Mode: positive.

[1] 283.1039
[100.0770,0.059] (C5H10NO+) | [110.0355,0.098] (C4H4N3O+) | [128.9673,0.050] | [133.0512,0.037] | [135.0535,0.038] | [144.0295,0.050] (C5H6NO4+) | [150.0776,0.196] (C5H12NO4+) | [150.8306,0.037] | [151.0626,1.000] (C6H7N4O+) | [152.0630,0.146]
[152.0933,0.042] | [164.9879,0.048] | [170.9169,0.043] | [183.0357,0.039] | [189.0055,0.036] | [191.0383,0.050] | [199.0082,0.037] | [204.9407,0.042] | [216.9410,0.043] | [220.0615,0.040]
[249.0327,0.037] | [262.9040,0.038]
Best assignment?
Ion C11H15N4O5+, likely [M+H]+ of C11H14N4O5; structure open. Estimated probability 0.85. Retention time: 0.7 min.
Ranked candidates for C11H14N4O5 [M+H]+: 0.15 1-Methylinosine, Cn1cnc2c(ncn2C2OC(CO)C(O)C2O)c1=O; 0.04 Cc1nc2c(ncn2C2OC(CO)C(O)C2O)c(=O)[nH]1; 0.81 other

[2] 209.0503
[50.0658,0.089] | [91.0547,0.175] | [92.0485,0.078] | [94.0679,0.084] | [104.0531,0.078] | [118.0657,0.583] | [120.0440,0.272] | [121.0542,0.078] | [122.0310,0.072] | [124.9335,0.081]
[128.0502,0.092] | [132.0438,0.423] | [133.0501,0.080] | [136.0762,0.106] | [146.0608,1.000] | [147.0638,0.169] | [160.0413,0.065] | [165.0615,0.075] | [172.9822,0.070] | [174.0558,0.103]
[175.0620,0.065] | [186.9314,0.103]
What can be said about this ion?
By mass alone: 128.0502 C9H6N+, 118.0657 C8H8N+, 91.0547 C7H7+. Retention time: 0.7 min.

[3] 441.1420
[96.0456,0.116] (C5H6NO+) | [106.0722,0.132] | [108.0458,0.535] (C6H6NO+) | [110.0478,0.121] | [122.0585,0.158] | [123.0762,0.122] (C3H11N2O3+) | [124.0388,0.205] (C6H6NO2+) | [124.0858,0.420] (C6H10N3+) | [135.0717,0.114] | [156.0115,0.335] (C6H6NO2S+)
[186.0328,0.324] | [204.0433,1.000] | [205.0481,0.165] | [213.1140,0.182] | [228.0498,0.124] | [236.0908,0.187] | [256.1157,0.263] | [263.0323,0.113] | [286.0890,0.182] | [318.0644,0.387]
[319.0658,0.114] | [441.1425,0.392] (precursor)
Annotation?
Tentatively Cc1cc(C)nc(NS(=O)(=O)c2ccc(NC3OC(CO)C(O)C(O)C3O)cc2)n1 (C18H24N4O7S, [M+H]+). A better scan would help confirm this. Estimated probability 0.62. Retention time: 1.4 min.
Ranked candidates for C18H24N4O7S [M+H]+: 0.62 Cc1cc(C)nc(NS(=O)(=O)c2ccc(NC3OC(CO)C(O)C(O)C3O)cc2)n1; 0.38 other

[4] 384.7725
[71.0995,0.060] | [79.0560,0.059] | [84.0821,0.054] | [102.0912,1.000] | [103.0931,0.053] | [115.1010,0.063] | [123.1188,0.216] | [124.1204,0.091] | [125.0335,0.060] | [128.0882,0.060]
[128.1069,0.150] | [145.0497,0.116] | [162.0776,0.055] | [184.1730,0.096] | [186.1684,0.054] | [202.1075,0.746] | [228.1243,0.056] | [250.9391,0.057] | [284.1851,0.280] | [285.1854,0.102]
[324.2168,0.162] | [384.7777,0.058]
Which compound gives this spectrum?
By mass alone: 84.0821 C5H10N+, 79.0560 C6H7+. Retention time: 2.9 min.

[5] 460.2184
[81.0695,0.063] (C6H9+) | [84.0849,0.122] | [95.0858,0.063] (C7H11+) | [102.0875,0.084] | [123.1172,0.229] (C9H15+) | [131.0046,0.059] | [145.0503,0.316] (C6H9O4+) | [146.0556,0.111] | [159.0274,0.072] | [169.1113,0.064]
[202.1080,1.000] (C9H16NO4+) | [203.0563,0.196] (C8H11O6+) | [203.1131,0.103] | [205.1568,0.059] | [228.1365,0.112] | [260.1130,0.777] (C11H18NO6+) | [261.1176,0.076] | [262.1288,0.081] (C11H20NO6+) | [284.1875,0.090] (C15H26NO4+) | [320.1173,0.060]
[403.0750,0.067] | [460.2167,0.216] (precursor)
Identity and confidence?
Tentative composition C21H34NO10+. Estimated probability 0.58. Retention time: 3.0 min.
Ranked candidates for C21H33NO10 [M+H]+: 0.11 CC1(C)CC(OC(=O)CCC(=O)O)CC(C)(C)N1CCOC(=O)CCC(=O)OCC(=O)O (in silico); 0.89 other

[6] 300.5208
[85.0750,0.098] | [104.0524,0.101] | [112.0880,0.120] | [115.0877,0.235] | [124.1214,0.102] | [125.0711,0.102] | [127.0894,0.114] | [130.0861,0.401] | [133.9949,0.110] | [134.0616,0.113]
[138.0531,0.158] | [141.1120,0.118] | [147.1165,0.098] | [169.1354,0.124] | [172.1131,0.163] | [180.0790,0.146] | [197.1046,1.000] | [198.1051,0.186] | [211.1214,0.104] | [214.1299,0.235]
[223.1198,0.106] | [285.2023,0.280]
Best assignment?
By mass alone: 85.0750 C4H9N2+. Retention time: 3.0 min.

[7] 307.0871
[92.0504,0.085] (C6H6N+) | [93.0347,0.286] (C6H5O+) | [95.0601,0.087] (C5H7N2+) | [96.0691,0.248] | [107.0658,0.073] | [108.0453,0.307] (C6H6NO+) | [120.0458,0.532] (C7H6NO+ (piece *c1ccc(NC=O)cc1)) | [122.0716,0.278] (C6H8N3+ (piece *Nc1nc(C)cc(C)n1)) | [123.0796,0.651] | [124.0872,1.000] (C6H10N3+ (piece *Nc1nc(C)cc(C)n1))
[125.0707,0.121] (C6H9N2O+) | [125.0912,0.077] | [136.0395,0.404] (C7H6NO2+) | [148.0507,0.129] (C7H6N3O+) | [184.0067,0.462] (C7H6NO3S+ (piece *S(=O)(=O)c1ccc(NC=O)cc1)) | [186.0343,0.253] (C6H8N3O2S+ (piece *S(=O)(=O)Nc1nc(C)cc(C)n1)) | [204.0440,0.647] (C6H10N3O3S+) | [205.0519,0.096] | [213.1147,0.202] (C12H13N4+ loss of CH2O3S) | [241.1081,0.578] (C13H13N4O+ loss of H2O2S)
[242.1138,0.110] | [307.0871,0.420] (precursor)
What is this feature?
Likely Cc1cc(C)nc(NS(=O)(=O)c2ccc(NC=O)cc2)n1 (C13H14N4O3S, [M+H]+). Class: Benzene and substituted derivatives. Estimated probability 0.71. Retention time: 3.1 min.
Ranked candidates for C13H14N4O3S [M+H]+: 0.71 Cc1cc(C)nc(NS(=O)(=O)c2ccc(NC=O)cc2)n1; 0.29 other

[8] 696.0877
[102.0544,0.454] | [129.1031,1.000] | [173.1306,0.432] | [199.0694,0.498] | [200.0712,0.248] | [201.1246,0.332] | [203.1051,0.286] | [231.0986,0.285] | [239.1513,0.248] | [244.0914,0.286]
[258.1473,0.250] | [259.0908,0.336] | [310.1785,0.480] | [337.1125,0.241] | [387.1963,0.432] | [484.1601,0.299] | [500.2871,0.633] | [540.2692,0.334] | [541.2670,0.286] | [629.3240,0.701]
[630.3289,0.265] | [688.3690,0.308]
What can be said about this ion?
By mass alone: 102.0544 C4H8NO2+. Retention time: 3.4 min.

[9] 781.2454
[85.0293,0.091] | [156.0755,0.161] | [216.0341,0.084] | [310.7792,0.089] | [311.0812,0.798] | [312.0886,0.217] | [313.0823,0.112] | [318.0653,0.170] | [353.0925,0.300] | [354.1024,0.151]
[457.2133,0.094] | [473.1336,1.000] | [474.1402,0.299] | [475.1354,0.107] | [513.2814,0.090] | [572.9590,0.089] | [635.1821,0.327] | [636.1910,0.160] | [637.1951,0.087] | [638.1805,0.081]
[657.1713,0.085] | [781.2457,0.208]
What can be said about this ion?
Losses from the precursor: C6H10O4 to 635.1821. By mass alone: 85.0293 C4H5O2+. Retention time: 3.4 min.

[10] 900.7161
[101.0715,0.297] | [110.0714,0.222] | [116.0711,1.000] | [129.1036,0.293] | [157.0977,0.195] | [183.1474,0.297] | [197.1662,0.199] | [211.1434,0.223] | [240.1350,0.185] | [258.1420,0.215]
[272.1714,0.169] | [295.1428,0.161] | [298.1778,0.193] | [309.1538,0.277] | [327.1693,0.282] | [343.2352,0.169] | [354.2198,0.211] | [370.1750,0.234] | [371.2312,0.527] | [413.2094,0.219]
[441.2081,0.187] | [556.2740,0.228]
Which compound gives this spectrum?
By mass alone: 116.0711 C5H10NO2+, 101.0715 C4H9N2O+. Retention time: 3.5 min.

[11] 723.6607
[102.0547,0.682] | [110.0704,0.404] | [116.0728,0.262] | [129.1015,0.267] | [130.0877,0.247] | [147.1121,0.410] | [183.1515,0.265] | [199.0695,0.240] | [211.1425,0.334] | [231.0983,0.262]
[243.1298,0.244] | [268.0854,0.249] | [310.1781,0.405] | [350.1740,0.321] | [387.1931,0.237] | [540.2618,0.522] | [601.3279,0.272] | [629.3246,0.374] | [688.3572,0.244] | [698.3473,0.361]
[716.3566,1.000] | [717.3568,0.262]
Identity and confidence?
By mass alone: 147.1121 C6H15N2O2+, 130.0877 C6H12NO2+, 102.0547 C4H8NO2+. Retention time: 3.5 min.

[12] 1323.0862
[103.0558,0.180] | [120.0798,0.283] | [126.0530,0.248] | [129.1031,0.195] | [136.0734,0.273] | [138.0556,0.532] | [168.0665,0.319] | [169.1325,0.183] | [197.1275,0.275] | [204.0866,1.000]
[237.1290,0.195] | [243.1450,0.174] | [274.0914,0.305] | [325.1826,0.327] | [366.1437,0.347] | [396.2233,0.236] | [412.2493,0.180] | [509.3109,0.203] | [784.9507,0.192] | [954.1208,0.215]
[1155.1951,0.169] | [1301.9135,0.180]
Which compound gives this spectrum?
Not annotated. Retention time: 4.6 min.

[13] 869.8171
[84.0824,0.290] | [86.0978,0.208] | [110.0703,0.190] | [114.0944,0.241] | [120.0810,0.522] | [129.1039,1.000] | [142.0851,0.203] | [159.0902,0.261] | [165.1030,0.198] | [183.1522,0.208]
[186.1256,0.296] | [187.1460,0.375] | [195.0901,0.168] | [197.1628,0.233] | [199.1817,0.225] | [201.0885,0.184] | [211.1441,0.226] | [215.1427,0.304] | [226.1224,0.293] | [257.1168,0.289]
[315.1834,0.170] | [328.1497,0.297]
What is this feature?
By mass alone: 129.1039 C6H13N2O+, 86.0978 C5H12N+, 84.0824 C5H10N+. Retention time: 4.7 min.

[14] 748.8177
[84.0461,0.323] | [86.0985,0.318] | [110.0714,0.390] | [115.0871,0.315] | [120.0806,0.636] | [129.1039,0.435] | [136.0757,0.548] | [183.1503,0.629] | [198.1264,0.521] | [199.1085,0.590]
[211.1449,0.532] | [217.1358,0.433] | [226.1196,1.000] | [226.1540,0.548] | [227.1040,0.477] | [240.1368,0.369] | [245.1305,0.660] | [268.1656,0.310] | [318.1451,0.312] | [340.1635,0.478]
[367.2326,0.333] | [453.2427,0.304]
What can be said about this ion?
By mass alone: 129.1039 C6H13N2O+, 115.0871 C5H11N2O+, 84.0461 C4H6NO+. Retention time: 4.7 min.

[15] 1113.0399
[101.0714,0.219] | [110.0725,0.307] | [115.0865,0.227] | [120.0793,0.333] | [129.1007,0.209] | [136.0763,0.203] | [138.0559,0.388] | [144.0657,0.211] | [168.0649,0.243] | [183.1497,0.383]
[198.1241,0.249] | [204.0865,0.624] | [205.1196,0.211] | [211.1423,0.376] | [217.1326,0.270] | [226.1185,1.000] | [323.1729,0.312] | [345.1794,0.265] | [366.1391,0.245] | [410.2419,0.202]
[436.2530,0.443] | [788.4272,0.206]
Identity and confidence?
By mass alone: 115.0865 C5H11N2O+, 101.0714 C4H9N2O+. Retention time: 4.9 min.

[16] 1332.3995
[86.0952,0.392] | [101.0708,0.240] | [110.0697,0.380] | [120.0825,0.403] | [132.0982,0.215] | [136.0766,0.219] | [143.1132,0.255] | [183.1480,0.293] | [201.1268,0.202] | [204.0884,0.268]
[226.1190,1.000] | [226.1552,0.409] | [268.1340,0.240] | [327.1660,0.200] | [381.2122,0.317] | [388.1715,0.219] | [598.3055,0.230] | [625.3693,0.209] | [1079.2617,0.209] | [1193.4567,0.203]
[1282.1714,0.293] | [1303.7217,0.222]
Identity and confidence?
By mass alone: 101.0708 C4H9N2O+, 86.0952 C5H12N+. Retention time: 5.1 min.

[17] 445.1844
[62.9970,0.067] | [83.0501,0.075] (C5H7O+) | [105.0696,0.194] (C8H9+) | [107.0853,0.133] (C8H11+) | [119.0496,0.084] (C8H7O+) | [120.0450,0.068] | [127.9103,0.102] | [131.0520,0.138] | [133.0645,1.000] (C9H9O+) | [134.0639,0.081]
[150.0612,0.069] | [157.1047,0.114] | [166.0599,0.089] | [206.1997,0.075] | [208.0708,0.067] | [221.1473,0.079] | [233.1145,0.068] (C12H18NaO3+) | [243.9388,0.067] | [297.1369,0.113] (C15H21O6+) | [309.1966,0.077]
[387.0730,0.068] | [390.9427,0.070]
What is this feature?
Tentative composition C22H30NaO8+. Estimated probability 0.52. Retention time: 5.2 min.

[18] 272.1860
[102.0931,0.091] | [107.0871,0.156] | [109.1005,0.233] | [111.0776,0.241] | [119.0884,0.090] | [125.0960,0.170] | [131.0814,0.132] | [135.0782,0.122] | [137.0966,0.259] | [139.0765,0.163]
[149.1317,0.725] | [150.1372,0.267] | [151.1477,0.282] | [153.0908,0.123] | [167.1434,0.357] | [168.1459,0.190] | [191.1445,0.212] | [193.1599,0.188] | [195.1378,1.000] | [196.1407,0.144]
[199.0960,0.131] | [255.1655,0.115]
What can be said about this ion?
Candidate ion formulas, none certain: C14H26NO4+ (score 0.67, explains 70%). The first would be C14H25NO4 as [M+H]+. Assuming C14H26NO4+: main product ions: 199.0960 C10H15O4+, 195.1378 C12H19O2+, 193.1599 C13H21O+, 191.1445 C13H19O+, 167.1434 C11H19O+, 153.0908 C9H13O2+, 151.1477 C11H19+, 149.1317 C11H17+, 139.0765 C8H11O2+, 137.0966 C9H13O+, 125.0960 C8H13O+, 109.1005 C8H13+, 107.0871 C8H11+, 102.0931 C5H12NO+. Retention time: 5.4 min.

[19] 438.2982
[84.0806,0.128] (C5H10N+) | [98.9867,0.130] | [107.0305,0.124] | [114.0929,0.118] (C6H12NO+) | [155.0132,0.117] | [155.0340,0.096] | [214.9224,0.137] | [266.2841,1.000] (C18H36N+) | [267.2912,0.186] | [284.2938,0.331] (C18H38NO+)
[285.2990,0.096] | [286.3059,0.117] | [288.9692,0.100] | [304.9859,0.100] | [326.8565,0.109] | [340.8721,0.109] | [347.1323,0.117] | [354.9421,0.103] | [364.2564,0.184] | [365.2669,0.120]
[414.2216,0.103] | [420.2857,0.160] (C21H43NO5P+ loss of H2O)
Identity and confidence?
A weak lead: LPE O-16:1, C21H44NO6P, [M+H]+. Estimated probability 0.56. Retention time: 6.9 min.

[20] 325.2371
[82.0729,0.077] | [83.0845,0.061] (C6H11+) | [85.0254,0.062] | [95.0933,0.061] | [99.0809,0.063] (C6H11O+) | [105.0716,0.105] (C8H9+) | [106.0700,0.054] | [107.0879,0.062] | [133.0967,0.062] | [134.0938,0.057]
[139.1143,0.093] | [141.0955,0.075] | [149.0193,0.061] | [160.0913,0.061] | [163.1109,0.062] (C11H15O+) | [165.1283,0.104] (C11H17O+) | [166.1293,0.067] | [195.1344,0.062] | [225.1859,0.059] (C14H25O2+) | [275.1964,0.066]
[293.2094,1.000] (C18H29O3+ loss of CH4O) | [294.2127,0.158]
Annotation?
Ion C19H33O4+, likely [M+H]+ of C19H32O4; structure open. Estimated probability 0.76. Retention time: 7.4 min.

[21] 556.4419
[89.0585,0.254] (C4H9O2+) | [89.0758,0.100] | [90.0635,0.091] | [117.0949,0.108] | [131.0726,0.129] | [133.0865,1.000] (C6H13O3+) | [177.1110,0.222] (C8H17O4+) | [195.1290,0.094] | [221.1403,0.206] (C10H21O5+) | [222.1418,0.092]
[262.2591,0.091] | [280.2366,0.142] | [283.1797,0.099] | [301.1431,0.123] | [328.2003,0.102] (C13H30NO8+) | [365.1442,0.089] | [371.2255,0.791] (C16H35O9+) | [372.2362,0.222] | [373.2375,0.157] | [388.8470,0.091]
[395.1768,0.139] | [462.8607,0.092]
What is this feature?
Ion C28H62NO9+, likely [M+NH4]+ of C28H58O9; structure open. Class: Organooxygen compounds. Estimated probability 0.89. Retention time: 7.5 min.
Ranked candidates for C28H58O9 [M+NH4]+: 0.47 Octaethylene glycol monododecyl ether, CCCCCCCCCCCCOCCOCCOCCOCCOCCOCCOCCOCCO; 0.04 CCCCCCOCCOCCOCCOCCOCCOCCOCCOCCOCCCCCC; 0.03 CC(C)CC(C)CC(CC(C)C)OCCOCCOCCOCCOCCOCCOCCOCCO; 0.46 other

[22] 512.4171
[89.0600,0.430] (C4H9O2+) | [131.0891,0.120] | [133.0870,1.000] (C6H13O3+) | [134.0876,0.099] | [177.1136,0.218] (C8H17O4+) | [194.9548,0.091] | [201.1116,0.142] (C10H17O4+) | [221.1420,0.112] | [234.9158,0.087] | [239.1502,0.256] (C10H23O6+)
[251.1204,0.096] | [268.9922,0.094] | [273.0698,0.086] | [283.1773,0.163] (C12H27O7+) | [309.1499,0.117] | [324.8586,0.125] | [327.2032,0.729] (C14H31O8+) | [328.2131,0.101] | [330.9128,0.096] | [364.9216,0.096]
[395.1824,0.190] | [489.8454,0.099]
What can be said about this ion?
Tentatively Dodecylheptaglycol, CCCCCCCCCCCCOCCOCCOCCOCCOCCOCCOCCO or a related isomer (C26H54O8, [M+NH4]+). Estimated probability 0.50. Retention time: 7.5 min.
Ranked candidates for C26H54O8 [M+NH4]+: 0.42 Dodecylheptaglycol, CCCCCCCCCCCCOCCOCCOCCOCCOCCOCCOCCO; 0.58 other

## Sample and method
Organism: Homo sapiens
Mass spectrometer: maXis
Material: breast milk
Method: RPLC positive mode, maXis impact HD
Dataset: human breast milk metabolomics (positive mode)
Keywords: breast milk, prenatal, drugs
